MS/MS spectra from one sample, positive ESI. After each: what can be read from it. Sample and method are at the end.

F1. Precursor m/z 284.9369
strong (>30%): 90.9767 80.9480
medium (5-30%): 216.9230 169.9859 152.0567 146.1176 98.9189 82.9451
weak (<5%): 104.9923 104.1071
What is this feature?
Reads as inorganic or metal-containing ion. Confidence 0.80. Retention 0.3 min.

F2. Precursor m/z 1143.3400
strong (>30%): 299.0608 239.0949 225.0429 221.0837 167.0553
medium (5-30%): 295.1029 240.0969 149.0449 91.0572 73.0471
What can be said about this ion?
Reads as siloxane background ion. Confidence 0.95. Retention 6.8 min.

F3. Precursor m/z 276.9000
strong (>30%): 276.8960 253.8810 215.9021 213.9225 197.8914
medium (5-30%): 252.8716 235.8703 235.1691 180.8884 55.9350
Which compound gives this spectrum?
Reads as inorganic or metal-containing ion. Confidence 0.80. Retention 8.3 min.

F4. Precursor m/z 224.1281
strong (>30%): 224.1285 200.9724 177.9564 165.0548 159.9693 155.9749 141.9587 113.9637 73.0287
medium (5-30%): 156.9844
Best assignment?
The ion is C12H18NO3+. A better scan would help confirm this. Some main peaks are unassigned, so the spectrum may be mixed. Retention 9.0 min.

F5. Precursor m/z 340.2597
strong (>30%): 340.2598 [precursor] 322.2489 [C18H32N3O2+] 209.1651 [C12H21N2O+]
medium (5-30%): 323.2516 227.1757 [C12H23N2O2+] 226.1918 [C12H24N3O+] 210.1683 114.0915 [C6H12NO+] 113.1074 [C6H13N2+] 96.0808 [C6H10N+]
What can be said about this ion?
Likely O=C1CCCCCNC(=O)CCCCCNC(=O)CCCCCN1 (C18H33N3O3, [M+H]+). Likely class: Lactams. Confidence 0.73. Retention 1.8 min.
Candidates for C18H33N3O3 [M+H]+, with the chance of each: 73% O=C1CCCCCNC(=O)CCCCCNC(=O)CCCCCN1; 27% not listed

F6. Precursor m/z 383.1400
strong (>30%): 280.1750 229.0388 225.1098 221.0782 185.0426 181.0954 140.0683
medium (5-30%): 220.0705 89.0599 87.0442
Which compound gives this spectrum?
Fragments with one fitting formula: 89.0599 C4H9O2+, 87.0442 C4H7O2+. Formula: undetermined. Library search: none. Retention 1.4 min.

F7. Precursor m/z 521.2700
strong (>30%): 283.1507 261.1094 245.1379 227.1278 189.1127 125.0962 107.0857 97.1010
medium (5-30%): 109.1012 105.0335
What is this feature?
Fragments with one fitting formula: 109.1012 C8H13+, 107.0857 C8H11+, 97.1010 C7H13+. Ranked ion formulas (unconfirmed): C23H41N2O11+ (95% of fragment height). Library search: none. Retention 3.0 min.

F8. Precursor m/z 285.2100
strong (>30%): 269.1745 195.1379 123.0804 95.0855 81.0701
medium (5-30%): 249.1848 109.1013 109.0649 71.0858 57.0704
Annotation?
Fragments with one fitting formula: 109.1013 C8H13+, 95.0855 C7H11+, 81.0701 C6H9+, 71.0858 C5H11+, 57.0704 C4H9+. Formula: undetermined. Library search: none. Retention 3.8 min.

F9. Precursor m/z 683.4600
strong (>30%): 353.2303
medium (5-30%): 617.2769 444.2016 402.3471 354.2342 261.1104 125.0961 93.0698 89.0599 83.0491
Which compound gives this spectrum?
Fragments with one fitting formula: 93.0698 C7H9+, 89.0599 C4H9O2+. Ranked ion formulas (unconfirmed): C33H68N2O10P+ (81% of fragment height); C38H64N2NaO7+ (81% of fragment height). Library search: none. Retention 3.0 min.

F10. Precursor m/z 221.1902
strong (>30%): 221.1902 [precursor] 203.1793 [C15H23+] 186.1094 151.0697 142.0645 95.0855 [C7H11+] 81.0701 [C6H9+] 67.0545 [C5H7+]
medium (5-30%): 199.0637 158.0780
What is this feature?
The ion is C15H25O+. Confidence 1.00. Retention 4.2 min.
Candidates for C15H24O [M+H]+, with the chance of each: 30% b-Caryophyllene oxide, C=C1CCC2OC2(C)CCC2C1CC2(C)C; 70% not listed

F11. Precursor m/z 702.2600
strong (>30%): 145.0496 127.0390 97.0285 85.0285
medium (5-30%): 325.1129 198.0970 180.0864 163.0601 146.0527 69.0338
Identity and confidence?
Fragments with one fitting formula: 85.0285 C4H5O2+. Ranked ion formulas (unconfirmed): C31H44NO17+ (90% of fragment height). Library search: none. Retention 0.4 min.

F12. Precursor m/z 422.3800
strong (>30%): 195.1227 [C8H19O5+] 180.9896 133.0859 89.0598 85.1013 [C6H13+] 71.0859 [C5H11+] 57.0704 [C4H9+]
medium (5-30%): 405.3596 [C23H49O5+] 177.1123 73.0287 [C3H5O2+]
Best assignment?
[M+NH4]+ of C23H48O5; a weak lead is 2-[2-[2-(2-pentadecoxyethoxy)ethoxy]ethoxy]ethanol, CCCCCCCCCCCCCCCOCCOCCOCCOCCO or something close to it. Likely class: Organooxygen compounds. Confidence 0.52. Retention 5.1 min.
Candidates for C23H48O5 [M+NH4]+, with the chance of each: 52% 2-[2-[2-(2-pentadecoxyethoxy)ethoxy]ethoxy]ethanol, CCCCCCCCCCCCCCCOCCOCCOCCOCCO; 48% not listed

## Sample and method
Sample origin: Homo sapiens
Instrument: Q Exactive
Study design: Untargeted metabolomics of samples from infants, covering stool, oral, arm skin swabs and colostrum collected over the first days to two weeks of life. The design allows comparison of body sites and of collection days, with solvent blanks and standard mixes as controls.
This injection: time: day 2; extract: ethanol-water (9:1); material: oral cavity swab; method: C18 reverse phase, positive ESI, Q Exactive
